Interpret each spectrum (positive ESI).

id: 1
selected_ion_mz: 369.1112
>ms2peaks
mz[117.0575] = 49, mz[130.0651] = 999 "C9H8N+ indolylmethyl (quinolinium)", mz[131.0689] = 107, mz[156.0683] = 81, mz[162.0375] = 85 "C9H8NS+"
mz[173.0294] = 89, mz[174.0368] = 282 "C10H8NS+", mz[189.0480] = 47 "C10H9N2S+", mz[190.0558] = 118 "C10H10N2S+•", mz[207.0589] = 483 "C10H11N2OS+ from *SC(Cc1c[nH]c2ccccc12)=NO"
mz[208.0620] = 47
Assignment: [M+H]+ of C16H20N2O6S, probably 3-Indolylmethyldesulfoglucosinolate, OCC1OC(SC(Cc2c[nH]c3ccccc23)=NO)C(O)C(O)C1O. (p = 0.77). It comes off at 84 s.
Possible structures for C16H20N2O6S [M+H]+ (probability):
3-Indolylmethyldesulfoglucosinolate, OCC1OC(SC(Cc2c[nH]c3ccccc23)=NO)C(O)C(O)C1O (77%)
something else (23%)

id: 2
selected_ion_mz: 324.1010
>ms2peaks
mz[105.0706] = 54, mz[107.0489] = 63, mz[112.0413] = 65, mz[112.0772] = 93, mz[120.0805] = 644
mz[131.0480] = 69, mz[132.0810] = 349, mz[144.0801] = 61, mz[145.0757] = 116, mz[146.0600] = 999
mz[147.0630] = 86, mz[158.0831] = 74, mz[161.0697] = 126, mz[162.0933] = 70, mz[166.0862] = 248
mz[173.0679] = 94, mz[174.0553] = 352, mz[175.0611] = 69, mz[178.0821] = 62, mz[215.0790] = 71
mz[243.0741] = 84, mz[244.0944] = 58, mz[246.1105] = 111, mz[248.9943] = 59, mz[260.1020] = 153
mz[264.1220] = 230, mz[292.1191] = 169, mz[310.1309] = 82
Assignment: Tentative formulas, best first: C14H18N3O4S+, score 0.62. If right, neutral C14H17N3O4S, [M+H]+. Under C14H18N3O4S+: peaks explained: 264.1220 C14H18NO4+, 260.1020 C13H14N3O3+, 178.0821 C5H12N3O4+, 174.0553 C10H8NO2+, 166.0862 C9H12NO2+, 146.0600 C9H8NO+, 145.0757 C9H9N2+, 144.0801 C10H10N+, 132.0810 C9H10N+, 120.0805 C8H10N+, 107.0489 C7H7O+, 105.0706 C8H9+. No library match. It comes off at 49 s.

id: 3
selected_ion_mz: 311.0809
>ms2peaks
mz[92.0500] = 225 "C6H6N+ from *c1ccc(N)cc1", mz[108.0447] = 380 "C6H6NO+", mz[154.0610] = 105 "C6H8N3O2+ from *Nc1cc(OC)nc(OC)n1", mz[155.0689] = 77, mz[156.0115] = 372 "C6H6NO2S+ from *S(=O)(=O)c1ccc(N)cc1"
mz[156.0770] = 999 "C6H10N3O2+ from *Nc1cc(OC)nc(OC)n1", mz[157.0802] = 62, mz[173.0582] = 73, mz[218.0232] = 69 "C6H8N3O4S+ from *S(=O)(=O)Nc1cc(OC)nc(OC)n1", mz[245.1035] = 105 "C12H13N4O2+ (H2O2S lost)"
mz[311.0810] = 149 "C12H15N4O4S+ precursor"
Assignment: [M+H]+ of C12H14N4O4S, probably Sulfadimethoxine, COc1cc(NS(=O)(=O)c2ccc(N)cc2)nc(OC)n1. (p = 0.79). It comes off at 246 s.
Possible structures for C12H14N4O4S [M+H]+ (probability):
Sulfadimethoxine, COc1cc(NS(=O)(=O)c2ccc(N)cc2)nc(OC)n1 (79%)
sulphamoprine, COc1cc(OC)nc(NS(=O)(=O)c2ccc(N)cc2)n1 (9%)
Sulfadoxine, COc1ncnc(NS(=O)(=O)c2ccc(N)cc2)c1OC (5%)
something else (7%)

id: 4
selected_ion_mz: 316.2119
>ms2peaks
mz[81.0701] = 156 "C6H9+", mz[84.0826] = 117, mz[102.0914] = 999 "C5H12NO+", mz[115.0399] = 153 "C5H7O3+", mz[123.1167] = 441 "C9H15+"
mz[128.1080] = 150 "C7H14NO+", mz[129.1039] = 42, mz[147.0434] = 53 "C9H7O2+", mz[149.0590] = 59 "C9H9O2+", mz[177.0546] = 50
mz[191.0350] = 44, mz[208.0973] = 41, mz[219.0146] = 49, mz[237.0283] = 44, mz[277.1314] = 47
mz[316.2139] = 250 "C16H30NO5+ precursor"
Assignment: [M+H]+ of C16H29NO5; best candidate, uncertain: COC(=O)CCC(=O)OCCN1C(C)(C)CC(O)CC1(C)C. This scan alone may not settle the call. (p = 0.59). It comes off at 173 s.
Possible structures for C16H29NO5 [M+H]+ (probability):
COC(=O)CCC(=O)OCCN1C(C)(C)CC(O)CC1(C)C (59%)
C=C(CC(=O)OC)OOCCN1C(C)(C)CC(O)CC1(C)C (5%)
COC(=O)CCC(=O)OCCN1C(C)(C)CCC(O)C1(C)C (3%)
something else (33%)

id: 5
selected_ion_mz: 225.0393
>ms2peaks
mz[95.0482] = 68 "C6H7O+", mz[105.0349] = 69, mz[121.0276] = 53 "C7H5O2+", mz[123.0431] = 112, mz[151.0388] = 395 "C8H7O3+ (C2H2O3 lost)"
mz[179.0343] = 633 "C9H7O4+ (CH2O2 lost)", mz[180.0364] = 45, mz[207.0289] = 999 "C10H7O5+ (H2O lost)", mz[208.0327] = 74
Assignment: Ion formula probably C10H9O6+. The call may need more than this one scan. (p = 0.84). It comes off at 69 s.

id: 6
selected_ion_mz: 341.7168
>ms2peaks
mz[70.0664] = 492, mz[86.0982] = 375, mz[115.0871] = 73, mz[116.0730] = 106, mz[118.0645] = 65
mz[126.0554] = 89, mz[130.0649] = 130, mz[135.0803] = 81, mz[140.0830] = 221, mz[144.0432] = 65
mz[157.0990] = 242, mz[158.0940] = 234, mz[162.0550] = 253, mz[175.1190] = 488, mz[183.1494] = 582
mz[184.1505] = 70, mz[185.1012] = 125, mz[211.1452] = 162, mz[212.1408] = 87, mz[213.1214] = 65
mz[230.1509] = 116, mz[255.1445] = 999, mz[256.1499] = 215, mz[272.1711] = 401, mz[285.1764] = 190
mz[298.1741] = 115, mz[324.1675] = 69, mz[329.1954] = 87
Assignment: By mass alone: 135.0803 C9H11O+, 130.0649 C9H8N+, 126.0554 C6H8NO2+, 118.0645 C8H8N+, 115.0871 C5H11N2O+. Formula: undetermined. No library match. It comes off at 181 s.

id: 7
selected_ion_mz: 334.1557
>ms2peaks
mz[118.0639] = 43, mz[130.0654] = 999 "C9H8N+", mz[131.0680] = 145, mz[132.0817] = 44 "C9H10N+", mz[144.0813] = 75 "C10H10N+"
mz[146.0590] = 345, mz[149.0611] = 63, mz[159.0924] = 58 "C10H11N2+", mz[160.0763] = 52 "C10H10NO+", mz[188.0704] = 841 "C11H10NO2+"
mz[189.0723] = 57
Assignment: [M+H]+ of C20H19N3O2; best candidate, uncertain: O=C(O)C(Cc1c[nH]c2ccccc12)NCc1c[nH]c2ccccc12. (p = 0.63). It comes off at 253 s.
Possible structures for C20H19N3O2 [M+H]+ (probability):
O=C(O)C(Cc1c[nH]c2ccccc12)NCc1c[nH]c2ccccc12 (63%)
something else (37%)

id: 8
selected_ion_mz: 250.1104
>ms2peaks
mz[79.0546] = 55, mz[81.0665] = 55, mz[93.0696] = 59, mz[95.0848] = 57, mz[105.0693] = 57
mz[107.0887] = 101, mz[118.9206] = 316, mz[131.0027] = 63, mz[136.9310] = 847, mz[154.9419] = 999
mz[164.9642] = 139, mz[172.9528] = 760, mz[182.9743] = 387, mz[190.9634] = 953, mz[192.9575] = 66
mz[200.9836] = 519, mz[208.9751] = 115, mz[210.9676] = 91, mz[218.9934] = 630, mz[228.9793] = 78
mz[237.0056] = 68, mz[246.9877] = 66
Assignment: By mass alone: 105.0693 C8H9+, 93.0696 C7H9+, 79.0546 C6H7+. Formula: undetermined. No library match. It comes off at 404 s.

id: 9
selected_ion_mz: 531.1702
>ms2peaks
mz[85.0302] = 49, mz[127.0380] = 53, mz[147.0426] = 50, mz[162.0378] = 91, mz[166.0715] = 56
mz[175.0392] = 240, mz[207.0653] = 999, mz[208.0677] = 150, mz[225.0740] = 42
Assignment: Mass differences fit C12H20O10 to 207.0653. Formula: undetermined. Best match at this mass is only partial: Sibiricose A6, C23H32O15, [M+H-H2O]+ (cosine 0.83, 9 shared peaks). It comes off at 209 s.

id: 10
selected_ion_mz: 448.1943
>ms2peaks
mz[259.1189] = 999 "C13H15N4O2+", mz[260.1224] = 172, mz[284.1138] = 130, mz[301.1415] = 136 "C14H17N6O2+", mz[302.1241] = 386 "C14H16N5O3+"
mz[303.1262] = 67, mz[406.1732] = 259 "C18H24N5O6+ (CH2N2 lost)", mz[407.1743] = 56, mz[448.1940] = 514 "C19H26N7O6+ precursor"
Assignment: [M+H]+ of C19H25N7O6; best candidate, uncertain: NC1=NC2NCC(CNc3ccc(C(=O)NC(CCC(=O)O)C(=O)O)cc3)NC2C(=O)N1. (p = 0.59). It comes off at 168 s.
Possible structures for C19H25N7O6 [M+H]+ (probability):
NC1=NC2NCC(CNc3ccc(C(=O)NC(CCC(=O)O)C(=O)O)cc3)NC2C(=O)N1 (59%)
something else (41%)

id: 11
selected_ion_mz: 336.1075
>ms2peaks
mz[117.0568] = 118 "C8H7N+•", mz[128.0492] = 89 "C9H6N+", mz[129.0574] = 71, mz[130.0653] = 999 "C9H8N+", mz[131.0686] = 62
mz[144.0812] = 82 "C10H10N+", mz[145.0520] = 338 "C9H7NO+•", mz[146.0581] = 118, mz[160.0758] = 893 "C10H10NO+", mz[161.0788] = 86
mz[188.0709] = 105 "C11H10NO2+"
Assignment: Tentatively COn1cc(CC2(O)C(=O)OC3C(O)COC32O)c2ccccc21 or a related isomer (C16H17NO7, [M+H]+). (p = 0.50). It comes off at 241 s.
Possible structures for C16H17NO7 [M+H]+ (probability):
COn1cc(CC2(O)C(=O)OC3C(O)COC32O)c2ccccc21 (50%)
something else (50%)

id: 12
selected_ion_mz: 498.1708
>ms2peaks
mz[104.0554] = 42, mz[130.0647] = 999 "C9H8N+", mz[131.0672] = 56, mz[142.0627] = 111, mz[143.0717] = 180
mz[177.0543] = 58 "C10H9O3+", mz[201.0488] = 51 "C11H9N2S+", mz[207.0581] = 224 "C10H11N2OS+", mz[219.0610] = 77 "C7H11N2O6+", mz[221.0054] = 77
Assignment: Ion formula probably C25H28N3O6S+. (p = 0.77). It comes off at 238 s.

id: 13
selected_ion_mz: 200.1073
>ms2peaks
mz[106.0657] = 125 "C7H8N+ (C6H6O lost)", mz[107.0739] = 183 "C7H9N+•", mz[108.0456] = 151, mz[109.0518] = 999 "C6H7NO+•", mz[110.0546] = 41
mz[167.0719] = 43, mz[185.0838] = 60, mz[200.1069] = 271 "C13H14NO+ precursor"
Assignment: Tentatively 3-(4-methylanilino)phenol, Cc1ccc(Nc2cccc(O)c2)cc1 or a related isomer (C13H13NO, [M+H]+). (p = 0.51). It comes off at 316 s.

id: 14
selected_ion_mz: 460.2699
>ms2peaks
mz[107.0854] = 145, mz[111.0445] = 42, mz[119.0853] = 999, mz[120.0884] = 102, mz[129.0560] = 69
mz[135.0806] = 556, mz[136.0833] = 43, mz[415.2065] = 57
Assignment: By mass alone: 135.0806 C9H11O+, 119.0853 C9H11+, 107.0854 C8H11+. Formula: undetermined. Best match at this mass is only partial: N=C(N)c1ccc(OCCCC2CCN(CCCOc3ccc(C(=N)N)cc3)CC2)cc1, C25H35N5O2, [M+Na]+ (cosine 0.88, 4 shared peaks). It comes off at 359 s.

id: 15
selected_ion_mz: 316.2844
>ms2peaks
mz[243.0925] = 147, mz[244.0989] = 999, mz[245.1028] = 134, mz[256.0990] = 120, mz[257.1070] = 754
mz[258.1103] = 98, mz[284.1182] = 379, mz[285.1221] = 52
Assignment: Ion formula probably C18H38NO3+. This scan alone may not settle the call. Much of the strong signal is not assigned to this ion. It comes off at 348 s.

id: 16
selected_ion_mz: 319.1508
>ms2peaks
mz[132.0448] = 49 "C8H6NO+", mz[140.0816] = 47 "C6H10N3O+", mz[150.0553] = 58 "C8H8NO2+", mz[151.0586] = 57, mz[231.0768] = 263 "C12H11N2O3+ (C2H8N4 lost)"
mz[233.1392] = 70 "C12H17N4O+ (C2H2N2O2 lost)", mz[259.1190] = 346 "C13H15N4O2+ (CH4N2O lost)", mz[277.1298] = 999 "C13H17N4O3+ (CH2N2 lost)", mz[278.1325] = 140, mz[284.1156] = 121
mz[302.1253] = 326 "C14H16N5O3+ (NH3 lost)", mz[303.1286] = 63, mz[319.1525] = 93 "C14H19N6O3+ precursor"
Assignment: Ion formula probably C14H19N6O3+. (p = 0.77). It comes off at 167 s.

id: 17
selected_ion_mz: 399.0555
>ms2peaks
mz[147.0577] = 55, mz[151.0383] = 59 "C8H7O3+", mz[157.0133] = 141 "C6H5O5+", mz[165.0190] = 86 "C8H5O4+", mz[175.0240] = 95 "C6H7O6+"
mz[179.0337] = 999 "C9H7O4+", mz[180.0367] = 66, mz[183.0291] = 385 "C8H7O5+", mz[207.0287] = 263 "C10H7O5+", mz[208.0387] = 46
mz[225.0406] = 143, mz[268.0811] = 50
Assignment: Ion formula probably C16H15O12+. (p = 0.61). It comes off at 61 s.

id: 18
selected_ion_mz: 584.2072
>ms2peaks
mz[147.0596] = 259 "C5H11N2OS+", mz[149.0756] = 84, mz[177.0328] = 208, mz[181.0461] = 107, mz[199.0757] = 54
mz[205.0482] = 48, mz[231.0435] = 242, mz[254.0612] = 48, mz[288.0651] = 52, mz[293.0981] = 62
mz[296.0728] = 44, mz[308.0767] = 63, mz[325.0998] = 999, mz[326.1046] = 143, mz[327.1000] = 99
mz[379.1144] = 89, mz[391.1144] = 43, mz[436.1295] = 72, mz[437.1503] = 122, mz[438.1613] = 42
mz[454.1430] = 212 "C15H28N5O7S2+", mz[455.1499] = 102, mz[509.1720] = 99 "C19H33N4O8S2+ (C2H5NO2 lost)", mz[566.1960] = 130 "C21H36N5O9S2+ (H2O lost)", mz[584.2084] = 46 "C21H38N5O10S2+ precursor"
Assignment: Ion formula probably C21H38N5O10S2+. (p = 0.52). It comes off at 163 s.

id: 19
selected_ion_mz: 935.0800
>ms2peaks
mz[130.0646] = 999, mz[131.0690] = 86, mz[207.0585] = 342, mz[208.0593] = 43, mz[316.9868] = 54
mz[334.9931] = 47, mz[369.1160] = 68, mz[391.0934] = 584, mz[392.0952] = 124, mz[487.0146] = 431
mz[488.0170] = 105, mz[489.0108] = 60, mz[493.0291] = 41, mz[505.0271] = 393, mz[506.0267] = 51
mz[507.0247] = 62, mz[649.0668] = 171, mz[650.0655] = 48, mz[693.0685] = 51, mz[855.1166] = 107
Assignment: Mass differences fit HPO3 to 855.1166. By mass alone: 130.0646 C9H8N+. Formula: undetermined. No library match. It comes off at 89 s.

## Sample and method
Source given for the study: food metagenome
Acquired on: maXis
Preparation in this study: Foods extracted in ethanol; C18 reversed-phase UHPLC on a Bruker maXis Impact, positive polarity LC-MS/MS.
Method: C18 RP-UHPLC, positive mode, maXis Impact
Extract: ethanol
Dose: 10x dilution
Material: food
Data set: FOOD Project - Plate 1
MassIVE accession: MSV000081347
